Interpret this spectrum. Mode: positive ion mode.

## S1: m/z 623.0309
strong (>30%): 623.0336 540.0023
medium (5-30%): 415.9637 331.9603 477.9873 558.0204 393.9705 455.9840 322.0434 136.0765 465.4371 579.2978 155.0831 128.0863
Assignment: Small ions: 136.0765 C8H10NO+. Often a marker: 136.0765 (tyrosine immonium); isomers are possible. RT 3.2 min.

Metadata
Species: Pseudomonas aeruginosa
Mass spectrometer: maXis
Sample: strain: PACF09; treatment: no bicarbonate (control)
Title: Bicarbonate and Pseudomonas 3D
